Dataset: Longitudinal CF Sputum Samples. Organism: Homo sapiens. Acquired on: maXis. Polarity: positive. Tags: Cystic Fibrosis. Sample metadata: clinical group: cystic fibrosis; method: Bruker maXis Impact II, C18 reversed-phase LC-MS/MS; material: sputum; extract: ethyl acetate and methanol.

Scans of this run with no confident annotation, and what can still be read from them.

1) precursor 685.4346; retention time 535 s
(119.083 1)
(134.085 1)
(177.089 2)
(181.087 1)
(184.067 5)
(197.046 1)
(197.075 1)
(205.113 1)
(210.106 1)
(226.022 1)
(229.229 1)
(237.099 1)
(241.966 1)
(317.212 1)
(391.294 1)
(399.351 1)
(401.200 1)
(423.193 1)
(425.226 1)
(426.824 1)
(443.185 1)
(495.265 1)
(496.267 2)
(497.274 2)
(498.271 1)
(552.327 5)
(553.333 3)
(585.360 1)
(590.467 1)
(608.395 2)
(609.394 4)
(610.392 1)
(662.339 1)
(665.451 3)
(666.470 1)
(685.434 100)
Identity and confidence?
Tentative composition C42H63NaO4P+. Another ion of the same compound would help confirm this.

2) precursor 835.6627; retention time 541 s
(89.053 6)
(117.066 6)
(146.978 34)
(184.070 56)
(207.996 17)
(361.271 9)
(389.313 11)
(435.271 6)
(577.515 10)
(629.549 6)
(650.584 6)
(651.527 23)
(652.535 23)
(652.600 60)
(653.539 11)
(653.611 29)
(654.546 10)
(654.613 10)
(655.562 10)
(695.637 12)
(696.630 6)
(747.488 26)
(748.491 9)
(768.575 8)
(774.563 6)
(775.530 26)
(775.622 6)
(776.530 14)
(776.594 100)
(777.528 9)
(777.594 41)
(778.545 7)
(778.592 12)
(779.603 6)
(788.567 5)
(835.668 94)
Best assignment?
C47H93N2NaO6P+; most likely C47H93N2O6P as [M+Na]+. No structure assigned. Likely class: Sphingolipids. (p = 0.88).
Assigned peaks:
- 776.594 = C44H84NNaO6P+ loss of C3H9N
- 779.603 = C43H85N2NaO6P+ loss of C4H8
- 835.668 = C47H93N2NaO6P+ (precursor)

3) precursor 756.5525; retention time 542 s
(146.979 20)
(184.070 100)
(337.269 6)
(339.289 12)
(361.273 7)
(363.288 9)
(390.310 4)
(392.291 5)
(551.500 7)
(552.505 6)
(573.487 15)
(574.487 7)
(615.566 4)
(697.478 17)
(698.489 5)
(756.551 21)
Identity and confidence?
Tentative composition C42H79NO8P+.

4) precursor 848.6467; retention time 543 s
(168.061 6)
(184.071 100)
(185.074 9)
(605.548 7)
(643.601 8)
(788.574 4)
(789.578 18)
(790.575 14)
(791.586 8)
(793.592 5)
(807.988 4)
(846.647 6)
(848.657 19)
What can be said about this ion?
Tentatively the lipid PC O-42:6 (C50H90NO7P, [M+H]+). A better scan would help confirm this. (p = 0.61).
Assigned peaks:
- 605.548 = C39H73O4+
- 643.601 = C43H79O3+
- 789.578 = C47H82O7P+ loss of C3H9N
- 790.575 = C46H81NO7P+ loss of C4H10
- 791.586 = C47H84O7P+ loss of C3H7N
- 848.657 = C50H91NO7P+ (precursor)

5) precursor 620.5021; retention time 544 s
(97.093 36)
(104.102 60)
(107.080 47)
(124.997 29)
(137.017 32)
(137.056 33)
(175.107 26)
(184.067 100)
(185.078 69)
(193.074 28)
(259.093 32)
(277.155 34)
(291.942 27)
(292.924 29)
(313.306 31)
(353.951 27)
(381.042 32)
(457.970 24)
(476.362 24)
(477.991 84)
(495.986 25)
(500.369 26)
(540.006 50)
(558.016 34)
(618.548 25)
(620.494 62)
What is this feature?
Composition C34H71NO6P+; not identified further. A better scan would help confirm this. Some main peaks are unassigned, so the spectrum may be mixed.

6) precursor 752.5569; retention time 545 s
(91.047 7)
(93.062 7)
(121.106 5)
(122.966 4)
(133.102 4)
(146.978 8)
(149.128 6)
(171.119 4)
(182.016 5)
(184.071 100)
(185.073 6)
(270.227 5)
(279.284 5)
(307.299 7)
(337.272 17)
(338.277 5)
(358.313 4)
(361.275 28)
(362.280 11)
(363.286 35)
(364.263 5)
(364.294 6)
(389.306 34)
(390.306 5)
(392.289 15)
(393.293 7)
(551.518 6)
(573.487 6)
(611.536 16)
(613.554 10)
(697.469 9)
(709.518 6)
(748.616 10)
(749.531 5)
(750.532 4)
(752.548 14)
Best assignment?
Composition C43H79NO7P+; not identified further. Likely class: Glycerophospholipids. (p = 0.98).
Assigned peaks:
- 133.102 = C10H13+
- 307.299 = C21H39O+
- 337.272 = C21H37O3+
- 363.286 = C23H39O3+
- 364.294 = C19H43NO3P+
- 389.306 = C25H41O3+
- 392.289 = C20H43NO4P+
- 551.518 = C39H67O+
- 573.487 = C37H65O4+
- 611.536 = C41H71O3+
- 613.554 = C41H73O3+
- 709.518 = C41H74O7P+ loss of C2H5N
- 752.548 = C43H79NO7P+ (precursor)

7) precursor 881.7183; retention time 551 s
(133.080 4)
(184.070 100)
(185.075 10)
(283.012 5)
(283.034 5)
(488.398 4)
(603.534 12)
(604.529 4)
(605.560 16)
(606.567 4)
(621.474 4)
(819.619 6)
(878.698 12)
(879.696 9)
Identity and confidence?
Tentative composition C52H99NO7P+. What was isolated is the M+1 isotope of that ion.

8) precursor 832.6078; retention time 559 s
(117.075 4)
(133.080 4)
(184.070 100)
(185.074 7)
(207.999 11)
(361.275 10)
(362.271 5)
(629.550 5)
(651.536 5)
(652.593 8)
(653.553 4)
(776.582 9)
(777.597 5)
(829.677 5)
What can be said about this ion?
Tentative composition C45H87NO10P+. A better scan would help confirm this.

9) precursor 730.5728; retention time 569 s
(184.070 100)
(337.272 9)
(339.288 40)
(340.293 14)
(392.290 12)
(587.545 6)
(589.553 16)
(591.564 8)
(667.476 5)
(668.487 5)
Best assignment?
Composition C41H81NO7P+; not identified further.

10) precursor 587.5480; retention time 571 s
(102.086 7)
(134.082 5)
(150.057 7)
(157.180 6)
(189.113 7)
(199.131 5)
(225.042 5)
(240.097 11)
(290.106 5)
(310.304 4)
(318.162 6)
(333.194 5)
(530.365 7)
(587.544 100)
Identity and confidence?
Tentative composition C36H72N2NaO2+. Another ion of the same compound would help confirm this.

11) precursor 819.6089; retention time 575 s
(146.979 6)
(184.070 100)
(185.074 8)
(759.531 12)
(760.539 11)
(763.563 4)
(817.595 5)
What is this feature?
Tentative composition C48H85NO7P+. What was isolated is the M+1 isotope of that ion.

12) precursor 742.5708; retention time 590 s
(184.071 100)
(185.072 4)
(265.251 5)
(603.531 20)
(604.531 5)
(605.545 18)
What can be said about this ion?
Composition C42H81NO7P+; not identified further. A better scan would help confirm this.

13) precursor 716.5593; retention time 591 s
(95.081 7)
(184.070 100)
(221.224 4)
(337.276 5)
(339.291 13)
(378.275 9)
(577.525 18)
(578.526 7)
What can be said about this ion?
Tentative composition C40H79NO7P+.

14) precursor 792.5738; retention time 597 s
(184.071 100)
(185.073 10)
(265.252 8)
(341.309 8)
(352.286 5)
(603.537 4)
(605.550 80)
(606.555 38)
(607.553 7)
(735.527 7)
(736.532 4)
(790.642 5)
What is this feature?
Tentative composition C42H83NO10P+. This spectrum alone may not be enough to confirm it. (p = 0.69).
Assigned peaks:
- 265.252 = C18H33O+
- 352.286 = C21H38NO3+
- 603.537 = C39H71O4+
- 605.550 = C39H73O4+

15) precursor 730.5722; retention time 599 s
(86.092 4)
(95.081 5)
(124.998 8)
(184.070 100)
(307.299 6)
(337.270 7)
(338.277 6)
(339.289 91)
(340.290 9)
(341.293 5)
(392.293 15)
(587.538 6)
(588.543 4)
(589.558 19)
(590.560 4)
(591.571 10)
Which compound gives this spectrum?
Composition C41H81NO7P+; not identified further. Likely class: Glycerophospholipids. (p = 1.00).
Assigned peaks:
- 307.299 = C21H39O+
- 337.270 = C21H37O3+
- 339.289 = C21H39O3+
- 587.538 = C39H71O3+
- 588.543 = C35H75NO3P+
- 589.558 = C39H73O3+
- 591.571 = C39H75O3+
